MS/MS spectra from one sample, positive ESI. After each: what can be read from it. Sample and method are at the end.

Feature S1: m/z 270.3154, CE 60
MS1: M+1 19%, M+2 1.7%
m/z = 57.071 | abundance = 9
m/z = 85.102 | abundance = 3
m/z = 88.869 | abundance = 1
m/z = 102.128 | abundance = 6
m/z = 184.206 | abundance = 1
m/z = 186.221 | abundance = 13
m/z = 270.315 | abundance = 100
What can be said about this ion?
Composition C18H40N+; not identified further. Class: Organonitrogen compounds. (p = 1.00). tR 575 s.
Fragment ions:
  57.071: C4H9+
  85.102: C6H13+
  102.128: C6H16N+
  270.315: precursor

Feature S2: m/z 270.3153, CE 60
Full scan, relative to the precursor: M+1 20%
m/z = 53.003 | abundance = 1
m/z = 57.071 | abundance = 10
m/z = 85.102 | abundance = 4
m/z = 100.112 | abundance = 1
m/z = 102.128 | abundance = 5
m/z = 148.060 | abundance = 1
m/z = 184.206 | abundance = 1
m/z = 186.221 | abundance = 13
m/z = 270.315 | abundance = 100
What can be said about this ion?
Composition C18H40N+; not identified further. Class: Organonitrogen compounds. (p = 1.00). tR 499 s.
Fragment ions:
  57.071: C4H9+
  85.102: C6H13+
  100.112: C6H14N+
  102.128: C6H16N+
  184.206: C12H26N+
  270.315: precursor

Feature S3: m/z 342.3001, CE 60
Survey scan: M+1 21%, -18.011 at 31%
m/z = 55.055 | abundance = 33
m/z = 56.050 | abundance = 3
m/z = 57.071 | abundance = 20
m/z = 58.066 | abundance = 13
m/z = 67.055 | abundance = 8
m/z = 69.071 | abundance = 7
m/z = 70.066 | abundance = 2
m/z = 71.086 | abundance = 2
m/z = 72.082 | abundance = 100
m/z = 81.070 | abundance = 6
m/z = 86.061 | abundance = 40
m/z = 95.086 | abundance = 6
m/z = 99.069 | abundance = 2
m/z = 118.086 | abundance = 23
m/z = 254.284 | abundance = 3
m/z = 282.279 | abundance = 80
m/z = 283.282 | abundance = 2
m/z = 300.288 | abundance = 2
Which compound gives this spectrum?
Ion C20H40NO3+, likely [M+H]+ of C20H39NO3; structure open. Class: Carboxylic acids and derivatives. (p = 0.85). tR 629 s.
Fragment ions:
  55.055: C4H7+
  57.071: C4H9+
  58.066: C3H8N+
  67.055: C5H7+
  69.071: C5H9+
  72.082: C4H10N+
  81.070: C6H9+
  86.061: C4H8NO+
  95.086: C7H11+
  118.086: C5H12NO2+

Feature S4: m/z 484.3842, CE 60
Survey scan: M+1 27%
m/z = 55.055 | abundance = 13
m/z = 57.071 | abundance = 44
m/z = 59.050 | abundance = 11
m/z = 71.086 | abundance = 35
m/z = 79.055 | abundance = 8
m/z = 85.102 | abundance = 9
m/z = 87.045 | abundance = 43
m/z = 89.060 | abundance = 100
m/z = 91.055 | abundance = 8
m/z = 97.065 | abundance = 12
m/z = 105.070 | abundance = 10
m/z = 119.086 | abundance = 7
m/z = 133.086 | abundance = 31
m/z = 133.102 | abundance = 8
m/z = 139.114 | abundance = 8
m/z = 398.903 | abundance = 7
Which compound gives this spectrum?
Tentatively CCCCCCCCCCOCCOCCOCCOCCOCCOCCOCCO or a related isomer (C24H50O8, [M+NH4]+). Class: Organooxygen compounds. (p = 0.62). tR 506 s.
Fragment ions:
  55.055: C4H7+
  57.071: C4H9+
  59.050: C3H7O+
  71.086: C5H11+
  79.055: C6H7+
  85.102: C6H13+
  87.045: C4H7O2+
  89.060: C4H9O2+
  91.055: C7H7+
  97.065: C6H9O+
  105.070: C8H9+
  119.086: C9H11+
  133.086: C6H13O3+
  133.102: C10H13+
Chance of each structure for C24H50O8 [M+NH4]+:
  CCCCCCCCCCOCCOCCOCCOCCOCCOCCOCCO (0.62)
  CC(C)CCCCCCCOCCOCCOCCOCCOCCOCCOCCO (0.03)
  none of these (0.35)

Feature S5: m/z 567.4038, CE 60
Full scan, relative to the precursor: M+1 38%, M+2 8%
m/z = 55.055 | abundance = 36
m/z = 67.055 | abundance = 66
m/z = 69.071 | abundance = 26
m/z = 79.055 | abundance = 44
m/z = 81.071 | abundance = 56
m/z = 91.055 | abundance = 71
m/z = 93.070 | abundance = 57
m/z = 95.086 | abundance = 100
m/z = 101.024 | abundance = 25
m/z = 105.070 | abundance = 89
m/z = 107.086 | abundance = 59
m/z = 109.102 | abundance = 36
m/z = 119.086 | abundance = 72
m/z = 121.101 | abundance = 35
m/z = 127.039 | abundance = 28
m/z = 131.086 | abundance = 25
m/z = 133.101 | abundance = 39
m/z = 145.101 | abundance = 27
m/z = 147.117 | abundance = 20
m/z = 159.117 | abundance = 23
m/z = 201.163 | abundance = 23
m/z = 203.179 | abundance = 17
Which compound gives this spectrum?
Ion formula probably C36H55O5+. (p = 0.80). tR 648 s.
Fragment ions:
  55.055: C4H7+
  67.055: C5H7+
  69.071: C5H9+
  79.055: C6H7+
  81.071: C6H9+
  91.055: C7H7+
  93.070: C7H9+
  95.086: C7H11+
  101.024: C4H5O3+
  105.070: C8H9+
  107.086: C8H11+
  109.102: C8H13+
  119.086: C9H11+
  121.101: C9H13+
  127.039: C6H7O3+
  131.086: C10H11+
  133.101: C10H13+
  145.101: C11H13+
  147.117: C11H15+
  159.117: C12H15+
  203.179: C15H23+

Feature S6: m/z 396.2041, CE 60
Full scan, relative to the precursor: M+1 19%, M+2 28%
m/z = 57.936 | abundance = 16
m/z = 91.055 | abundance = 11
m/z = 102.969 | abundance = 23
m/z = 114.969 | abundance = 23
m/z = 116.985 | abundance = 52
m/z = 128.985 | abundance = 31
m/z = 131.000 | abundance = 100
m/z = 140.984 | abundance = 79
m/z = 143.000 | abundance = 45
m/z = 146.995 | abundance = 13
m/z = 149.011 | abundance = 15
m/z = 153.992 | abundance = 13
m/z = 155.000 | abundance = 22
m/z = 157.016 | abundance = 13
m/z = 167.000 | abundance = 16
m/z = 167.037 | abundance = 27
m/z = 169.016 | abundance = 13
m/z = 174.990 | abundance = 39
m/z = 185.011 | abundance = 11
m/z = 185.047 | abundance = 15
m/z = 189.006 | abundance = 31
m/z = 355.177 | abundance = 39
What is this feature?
By mass alone: 91.055 C7H7+. tR 512 s.

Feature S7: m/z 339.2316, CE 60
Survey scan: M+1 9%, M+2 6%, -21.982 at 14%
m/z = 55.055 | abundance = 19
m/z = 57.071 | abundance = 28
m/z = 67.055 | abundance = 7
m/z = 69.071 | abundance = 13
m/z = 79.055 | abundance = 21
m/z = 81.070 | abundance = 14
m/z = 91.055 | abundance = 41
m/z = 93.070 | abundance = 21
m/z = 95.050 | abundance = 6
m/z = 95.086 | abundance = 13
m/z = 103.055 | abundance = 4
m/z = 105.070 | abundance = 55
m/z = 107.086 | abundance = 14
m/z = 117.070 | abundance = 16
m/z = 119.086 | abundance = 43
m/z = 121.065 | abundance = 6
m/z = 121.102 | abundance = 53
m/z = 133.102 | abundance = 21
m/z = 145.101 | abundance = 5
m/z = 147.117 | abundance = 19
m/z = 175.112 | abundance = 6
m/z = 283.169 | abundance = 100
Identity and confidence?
By mass alone: 147.117 C11H15+, 133.102 C10H13+, 121.102 C9H13+, 121.065 C8H9O+, 119.086 C9H11+, 117.070 C9H9+, 107.086 C8H11+, 105.070 C8H9+, 95.086 C7H11+, 95.050 C6H7O+, 93.070 C7H9+, 91.055 C7H7+, 81.070 C6H9+, 79.055 C6H7+, 69.071 C5H9+. Possible markers: 91.055 (benzyl or tropylium). tR 614 s.

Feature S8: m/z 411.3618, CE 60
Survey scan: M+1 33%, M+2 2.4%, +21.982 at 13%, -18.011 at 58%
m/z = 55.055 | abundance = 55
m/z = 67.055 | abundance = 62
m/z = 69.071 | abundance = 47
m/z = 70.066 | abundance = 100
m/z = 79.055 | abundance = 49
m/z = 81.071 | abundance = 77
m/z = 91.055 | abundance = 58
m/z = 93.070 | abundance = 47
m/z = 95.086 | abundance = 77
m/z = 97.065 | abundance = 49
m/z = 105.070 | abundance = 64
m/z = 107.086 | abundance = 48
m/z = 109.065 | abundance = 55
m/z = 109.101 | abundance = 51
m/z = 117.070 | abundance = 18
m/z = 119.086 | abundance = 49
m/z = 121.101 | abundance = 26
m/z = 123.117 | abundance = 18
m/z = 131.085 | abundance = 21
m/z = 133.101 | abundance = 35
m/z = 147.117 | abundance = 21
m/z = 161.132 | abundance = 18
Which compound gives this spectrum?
By mass alone: 123.117 C9H15+, 121.101 C9H13+, 119.086 C9H11+, 117.070 C9H9+, 109.101 C8H13+, 109.065 C7H9O+, 107.086 C8H11+, 105.070 C8H9+, 97.065 C6H9O+, 95.086 C7H11+, 93.070 C7H9+, 91.055 C7H7+, 81.071 C6H9+, 79.055 C6H7+, 70.066 C4H8N+, 67.055 C5H7+. Possible markers: 91.055 (benzyl or tropylium), 70.066 (proline immonium). tR 601 s.

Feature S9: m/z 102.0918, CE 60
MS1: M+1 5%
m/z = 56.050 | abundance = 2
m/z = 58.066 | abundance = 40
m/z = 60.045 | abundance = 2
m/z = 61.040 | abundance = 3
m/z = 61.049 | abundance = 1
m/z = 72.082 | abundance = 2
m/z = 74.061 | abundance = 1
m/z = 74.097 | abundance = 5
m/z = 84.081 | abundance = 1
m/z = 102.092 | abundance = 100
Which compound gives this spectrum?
Mass differences fit CO to 74.097. By mass alone: 74.097 C4H12N+. tR 635 s.

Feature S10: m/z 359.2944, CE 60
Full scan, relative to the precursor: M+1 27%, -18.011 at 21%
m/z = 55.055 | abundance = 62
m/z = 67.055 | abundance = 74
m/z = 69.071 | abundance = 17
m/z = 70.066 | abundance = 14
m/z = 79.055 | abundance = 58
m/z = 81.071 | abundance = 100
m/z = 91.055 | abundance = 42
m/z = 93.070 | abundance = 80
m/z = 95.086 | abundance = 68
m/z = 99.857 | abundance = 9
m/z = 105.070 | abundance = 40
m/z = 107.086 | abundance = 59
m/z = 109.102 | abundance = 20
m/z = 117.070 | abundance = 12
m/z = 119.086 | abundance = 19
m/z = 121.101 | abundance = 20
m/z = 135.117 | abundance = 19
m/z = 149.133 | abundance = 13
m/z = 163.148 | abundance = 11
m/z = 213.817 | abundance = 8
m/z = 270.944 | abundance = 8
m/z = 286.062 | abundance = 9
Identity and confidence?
By mass alone: 121.101 C9H13+, 119.086 C9H11+, 109.102 C8H13+, 107.086 C8H11+, 105.070 C8H9+, 95.086 C7H11+, 93.070 C7H9+, 91.055 C7H7+, 81.071 C6H9+, 79.055 C6H7+, 70.066 C4H8N+. Possible markers: 91.055 (benzyl or tropylium). tR 517 s.

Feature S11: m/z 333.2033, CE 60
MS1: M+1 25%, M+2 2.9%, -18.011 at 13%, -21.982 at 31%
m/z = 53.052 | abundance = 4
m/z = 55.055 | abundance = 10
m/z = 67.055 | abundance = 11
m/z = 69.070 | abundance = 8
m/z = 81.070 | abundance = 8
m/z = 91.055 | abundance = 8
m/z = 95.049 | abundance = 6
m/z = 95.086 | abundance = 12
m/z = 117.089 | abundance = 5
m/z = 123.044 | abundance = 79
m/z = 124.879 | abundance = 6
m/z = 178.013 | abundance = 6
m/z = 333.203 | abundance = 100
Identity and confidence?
Ion formula probably C18H30NaO4+. This spectrum alone may not be enough to confirm it. (p = 0.78). tR 464 s.
Fragment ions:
  55.055: C4H7+
  67.055: C5H7+
  69.070: C5H9+
  81.070: C6H9+
  91.055: C7H7+
  95.049: C6H7O+
  95.086: C7H11+
  123.044: C7H7O2+
  333.203: precursor

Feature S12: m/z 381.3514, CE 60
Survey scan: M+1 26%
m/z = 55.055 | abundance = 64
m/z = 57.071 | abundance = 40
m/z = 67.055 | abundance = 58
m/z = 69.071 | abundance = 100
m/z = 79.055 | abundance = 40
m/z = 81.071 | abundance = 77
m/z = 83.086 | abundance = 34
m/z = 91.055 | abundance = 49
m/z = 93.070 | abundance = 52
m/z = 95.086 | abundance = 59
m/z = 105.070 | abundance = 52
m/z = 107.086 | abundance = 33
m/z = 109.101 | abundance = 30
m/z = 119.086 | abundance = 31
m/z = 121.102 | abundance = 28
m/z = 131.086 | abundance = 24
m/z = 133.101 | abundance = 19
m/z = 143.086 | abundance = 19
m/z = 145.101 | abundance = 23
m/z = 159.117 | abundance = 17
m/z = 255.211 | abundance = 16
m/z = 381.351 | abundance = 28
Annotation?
Ion formula probably C28H45+. (p = 0.78). tR 575 s.
Fragment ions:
  55.055: C4H7+
  57.071: C4H9+
  67.055: C5H7+
  69.071: C5H9+
  79.055: C6H7+
  81.071: C6H9+
  83.086: C6H11+
  91.055: C7H7+
  93.070: C7H9+
  95.086: C7H11+
  105.070: C8H9+
  107.086: C8H11+
  109.101: C8H13+
  119.086: C9H11+
  121.102: C9H13+
  131.086: C10H11+
  133.101: C10H13+
  143.086: C11H11+
  145.101: C11H13+
  159.117: C12H15+
  255.211: C19H27+
  381.351: precursor

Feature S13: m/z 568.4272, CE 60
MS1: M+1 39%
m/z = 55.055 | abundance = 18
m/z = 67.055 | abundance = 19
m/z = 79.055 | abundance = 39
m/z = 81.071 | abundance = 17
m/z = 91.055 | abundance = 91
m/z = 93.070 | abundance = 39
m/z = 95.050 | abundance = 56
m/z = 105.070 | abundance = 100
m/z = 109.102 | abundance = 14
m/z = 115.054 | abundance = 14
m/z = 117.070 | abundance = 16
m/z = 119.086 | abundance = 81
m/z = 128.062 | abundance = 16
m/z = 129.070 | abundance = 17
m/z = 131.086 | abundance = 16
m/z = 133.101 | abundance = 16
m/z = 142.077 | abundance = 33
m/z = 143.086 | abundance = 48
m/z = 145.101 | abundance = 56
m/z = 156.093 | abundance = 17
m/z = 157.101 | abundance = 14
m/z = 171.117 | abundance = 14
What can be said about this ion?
By mass alone: 143.086 C11H11+, 131.086 C10H11+, 129.070 C10H9+, 119.086 C9H11+, 117.070 C9H9+, 115.054 C9H7+, 109.102 C8H13+, 105.070 C8H9+, 95.050 C6H7O+, 93.070 C7H9+, 91.055 C7H7+, 81.071 C6H9+, 79.055 C6H7+. Possible markers: 91.055 (benzyl or tropylium). tR 527 s.

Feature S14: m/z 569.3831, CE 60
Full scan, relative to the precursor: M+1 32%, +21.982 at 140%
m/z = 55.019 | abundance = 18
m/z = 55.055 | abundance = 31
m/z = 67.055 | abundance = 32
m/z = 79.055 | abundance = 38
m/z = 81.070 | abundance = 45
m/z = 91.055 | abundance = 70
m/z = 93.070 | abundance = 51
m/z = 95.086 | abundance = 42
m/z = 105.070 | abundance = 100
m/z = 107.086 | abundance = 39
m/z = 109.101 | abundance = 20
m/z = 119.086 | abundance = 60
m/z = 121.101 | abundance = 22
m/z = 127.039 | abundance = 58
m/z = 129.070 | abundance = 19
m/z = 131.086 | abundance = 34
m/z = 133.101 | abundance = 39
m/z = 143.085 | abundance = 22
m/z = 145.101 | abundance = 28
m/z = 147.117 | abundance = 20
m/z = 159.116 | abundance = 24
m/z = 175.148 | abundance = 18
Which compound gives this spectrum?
Ion formula probably C35H53O6+. (p = 0.88). tR 605 s.
Fragment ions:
  55.019: C3H3O+
  55.055: C4H7+
  67.055: C5H7+
  79.055: C6H7+
  81.070: C6H9+
  91.055: C7H7+
  93.070: C7H9+
  95.086: C7H11+
  105.070: C8H9+
  107.086: C8H11+
  109.101: C8H13+
  119.086: C9H11+
  121.101: C9H13+
  127.039: C6H7O3+
  129.070: C10H9+
  131.086: C10H11+
  133.101: C10H13+
  145.101: C11H13+
  147.117: C11H15+
  175.148: C13H19+

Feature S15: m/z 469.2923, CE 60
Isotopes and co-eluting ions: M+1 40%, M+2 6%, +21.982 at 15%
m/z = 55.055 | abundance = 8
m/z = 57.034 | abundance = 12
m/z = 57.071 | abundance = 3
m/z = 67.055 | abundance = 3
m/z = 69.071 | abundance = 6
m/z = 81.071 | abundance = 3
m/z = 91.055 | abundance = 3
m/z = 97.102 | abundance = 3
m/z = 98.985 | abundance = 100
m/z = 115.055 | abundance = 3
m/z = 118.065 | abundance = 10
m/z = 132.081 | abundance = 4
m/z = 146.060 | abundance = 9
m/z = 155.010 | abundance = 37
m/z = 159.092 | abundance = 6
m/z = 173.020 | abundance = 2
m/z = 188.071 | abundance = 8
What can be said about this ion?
Likely the lipid LPG O-16:1 (C22H45O8P, [M+H]+). (p = 0.89). tR 534 s.
Fragment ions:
  55.055: C4H7+
  57.034: C3H5O+
  69.071: C5H9+
  98.985: H4O4P+
  155.010: C3H8O5P+

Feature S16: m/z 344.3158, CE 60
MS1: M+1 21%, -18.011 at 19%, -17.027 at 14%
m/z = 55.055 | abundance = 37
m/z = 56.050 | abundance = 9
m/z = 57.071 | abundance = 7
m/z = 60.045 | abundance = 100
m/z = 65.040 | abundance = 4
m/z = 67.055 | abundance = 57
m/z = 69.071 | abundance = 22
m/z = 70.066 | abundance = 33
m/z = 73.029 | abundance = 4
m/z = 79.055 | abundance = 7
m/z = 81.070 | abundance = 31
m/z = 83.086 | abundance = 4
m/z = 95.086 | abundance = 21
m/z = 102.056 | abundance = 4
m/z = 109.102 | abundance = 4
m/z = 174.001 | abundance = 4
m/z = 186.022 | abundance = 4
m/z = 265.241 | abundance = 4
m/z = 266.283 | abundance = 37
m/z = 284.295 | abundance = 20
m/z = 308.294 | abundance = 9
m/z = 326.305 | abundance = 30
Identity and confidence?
Likely the lipid Cer 20:0;O2 (C20H41NO3, [M+H]+). (p = 0.80). tR 584 s.
Fragment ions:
  55.055: C4H7+
  56.050: C3H6N+
  57.071: C4H9+
  60.045: C2H6NO+
  67.055: C5H7+
  69.071: C5H9+
  70.066: C4H8N+
  79.055: C6H7+
  81.070: C6H9+
  95.086: C7H11+

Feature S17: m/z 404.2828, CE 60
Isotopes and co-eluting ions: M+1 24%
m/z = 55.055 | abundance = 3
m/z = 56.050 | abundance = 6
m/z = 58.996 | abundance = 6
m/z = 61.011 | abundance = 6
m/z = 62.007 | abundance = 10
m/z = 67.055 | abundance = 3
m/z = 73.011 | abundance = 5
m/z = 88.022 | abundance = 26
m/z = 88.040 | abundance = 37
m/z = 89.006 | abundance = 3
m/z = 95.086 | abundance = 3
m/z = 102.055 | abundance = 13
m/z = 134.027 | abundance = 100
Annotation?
By mass alone: 102.055 C4H8NO2+, 88.040 C3H6NO2+. tR 462 s.

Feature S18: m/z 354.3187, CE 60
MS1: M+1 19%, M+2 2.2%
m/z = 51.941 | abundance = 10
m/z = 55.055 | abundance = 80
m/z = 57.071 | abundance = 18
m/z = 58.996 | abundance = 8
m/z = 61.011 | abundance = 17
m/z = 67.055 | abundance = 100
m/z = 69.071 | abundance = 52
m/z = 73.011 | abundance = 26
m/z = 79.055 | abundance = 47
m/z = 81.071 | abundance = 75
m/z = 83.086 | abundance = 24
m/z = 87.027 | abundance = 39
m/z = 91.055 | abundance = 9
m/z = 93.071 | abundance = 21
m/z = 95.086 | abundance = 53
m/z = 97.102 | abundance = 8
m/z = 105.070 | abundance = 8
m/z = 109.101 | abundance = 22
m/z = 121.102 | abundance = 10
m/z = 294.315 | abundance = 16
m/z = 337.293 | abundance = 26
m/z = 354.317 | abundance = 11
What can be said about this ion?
Mass differences fit NH3 to 337.293. By mass alone: 121.102 C9H13+, 109.101 C8H13+, 105.070 C8H9+, 97.102 C7H13+, 95.086 C7H11+, 93.071 C7H9+, 91.055 C7H7+, 83.086 C6H11+, 81.071 C6H9+, 79.055 C6H7+, 69.071 C5H9+. tR 571 s.

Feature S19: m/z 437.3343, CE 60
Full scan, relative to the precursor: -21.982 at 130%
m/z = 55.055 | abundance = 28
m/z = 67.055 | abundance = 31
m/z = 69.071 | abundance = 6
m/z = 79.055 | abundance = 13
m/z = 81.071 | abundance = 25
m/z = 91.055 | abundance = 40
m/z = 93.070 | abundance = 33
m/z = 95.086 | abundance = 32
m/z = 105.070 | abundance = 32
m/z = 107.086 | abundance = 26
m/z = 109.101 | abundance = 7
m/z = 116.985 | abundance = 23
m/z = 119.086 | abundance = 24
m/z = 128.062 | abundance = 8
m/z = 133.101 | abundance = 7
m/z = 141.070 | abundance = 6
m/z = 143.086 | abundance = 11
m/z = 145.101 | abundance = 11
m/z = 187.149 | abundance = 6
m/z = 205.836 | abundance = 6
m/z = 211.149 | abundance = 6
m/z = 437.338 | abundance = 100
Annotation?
By mass alone: 145.101 C11H13+, 143.086 C11H11+, 119.086 C9H11+, 109.101 C8H13+, 107.086 C8H11+, 105.070 C8H9+, 95.086 C7H11+, 93.070 C7H9+, 91.055 C7H7+, 81.071 C6H9+, 79.055 C6H7+, 69.071 C5H9+. Possible markers: 91.055 (benzyl or tropylium). tR 573 s.

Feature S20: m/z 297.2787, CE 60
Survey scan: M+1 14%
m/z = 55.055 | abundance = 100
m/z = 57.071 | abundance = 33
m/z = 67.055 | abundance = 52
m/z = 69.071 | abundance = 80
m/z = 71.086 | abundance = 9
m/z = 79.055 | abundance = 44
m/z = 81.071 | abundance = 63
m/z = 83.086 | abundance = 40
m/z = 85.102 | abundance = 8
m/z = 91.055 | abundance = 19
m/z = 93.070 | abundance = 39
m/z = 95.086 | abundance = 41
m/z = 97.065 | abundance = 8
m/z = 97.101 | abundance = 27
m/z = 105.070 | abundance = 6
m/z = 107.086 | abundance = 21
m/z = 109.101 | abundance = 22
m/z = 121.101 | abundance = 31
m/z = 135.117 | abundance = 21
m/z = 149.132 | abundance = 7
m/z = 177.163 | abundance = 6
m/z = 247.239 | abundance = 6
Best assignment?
Ion C19H37O2+, likely [M+H]+ of C19H36O2; structure open. (p = 0.72). tR 488 s.
Fragment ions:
  55.055: C4H7+
  57.071: C4H9+
  67.055: C5H7+
  69.071: C5H9+
  71.086: C5H11+
  79.055: C6H7+
  81.071: C6H9+
  83.086: C6H11+
  85.102: C6H13+
  91.055: C7H7+
  93.070: C7H9+
  95.086: C7H11+
  97.065: C6H9O+
  97.101: C7H13+
  105.070: C8H9+
  107.086: C8H11+
  109.101: C8H13+
  121.101: C9H13+
  135.117: C10H15+
  149.132: C11H17+

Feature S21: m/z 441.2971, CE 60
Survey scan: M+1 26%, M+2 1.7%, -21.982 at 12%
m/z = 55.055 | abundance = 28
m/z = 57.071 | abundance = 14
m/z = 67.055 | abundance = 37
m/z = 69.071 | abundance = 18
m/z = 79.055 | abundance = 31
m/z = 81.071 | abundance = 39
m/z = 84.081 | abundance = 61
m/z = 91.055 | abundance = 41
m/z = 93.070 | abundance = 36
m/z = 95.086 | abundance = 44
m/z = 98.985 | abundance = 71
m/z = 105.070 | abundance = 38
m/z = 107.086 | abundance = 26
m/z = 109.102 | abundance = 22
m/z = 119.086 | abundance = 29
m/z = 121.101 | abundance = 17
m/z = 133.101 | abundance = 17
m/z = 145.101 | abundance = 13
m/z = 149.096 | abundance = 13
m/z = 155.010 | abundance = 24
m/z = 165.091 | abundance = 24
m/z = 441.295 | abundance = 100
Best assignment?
By mass alone: 121.101 C9H13+, 109.102 C8H13+, 107.086 C8H11+, 105.070 C8H9+, 95.086 C7H11+, 93.070 C7H9+, 91.055 C7H7+, 84.081 C5H10N+, 81.071 C6H9+, 79.055 C6H7+, 69.071 C5H9+. Possible markers: 91.055 (benzyl or tropylium), 84.081 (lysine or pipecolate immonium). tR 603 s.

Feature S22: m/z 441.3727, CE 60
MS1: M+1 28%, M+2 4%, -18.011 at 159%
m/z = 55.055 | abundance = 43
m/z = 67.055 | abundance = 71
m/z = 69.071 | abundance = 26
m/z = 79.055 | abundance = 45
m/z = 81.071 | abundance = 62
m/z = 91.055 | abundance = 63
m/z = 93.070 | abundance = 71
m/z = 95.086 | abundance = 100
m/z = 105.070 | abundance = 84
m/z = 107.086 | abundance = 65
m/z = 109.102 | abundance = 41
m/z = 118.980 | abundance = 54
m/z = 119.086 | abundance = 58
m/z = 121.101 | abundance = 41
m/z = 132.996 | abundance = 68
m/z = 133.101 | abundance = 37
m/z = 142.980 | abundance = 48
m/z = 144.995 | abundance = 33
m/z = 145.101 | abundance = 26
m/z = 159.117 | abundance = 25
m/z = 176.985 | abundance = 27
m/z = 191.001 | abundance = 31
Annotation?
Ion C30H49O2+, likely [M+H]+ of C30H48O2; structure open. Class: Prenol lipids. (p = 0.78). tR 562 s.
Fragment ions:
  55.055: C4H7+
  67.055: C5H7+
  69.071: C5H9+
  79.055: C6H7+
  81.071: C6H9+
  91.055: C7H7+
  93.070: C7H9+
  95.086: C7H11+
  105.070: C8H9+
  107.086: C8H11+
  109.102: C8H13+
  119.086: C9H11+
  121.101: C9H13+
  133.101: C10H13+
  145.101: C11H13+
  159.117: C12H15+
Chance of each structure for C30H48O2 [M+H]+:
  Soyaspongenol C, CC1(C)C=CC2(C)CCC3(C)C(=CCC4C5(C)CCC(O)C(C)(CO)C5CCC43C)C2C1 (0.08)
  betulone, C=C(C)C1CCC2(CO)CCC3(C)C(CCC4C5(C)CCC(=O)C(C)(C)C5CCC43C)C12 (0.08)
  allobetulone, CC1(C)CCC23CCC4(C)C(CCC5C6(C)CCC(=O)C(C)(C)C6CCC54C)C2C1OC3 (0.06)
  none of these (0.78)

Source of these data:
Species: Rattus norvegicus
Instrument: Thermo Q Exactive Orbitrap
This injection: material: feces; health: CCl4-induced liver fibrosis; dose: 0.315 g/kg body weight; treatment: Rhododendron molle extract; time: 2 weeks; concentration: 0.315g/kg (body weight)
Dataset: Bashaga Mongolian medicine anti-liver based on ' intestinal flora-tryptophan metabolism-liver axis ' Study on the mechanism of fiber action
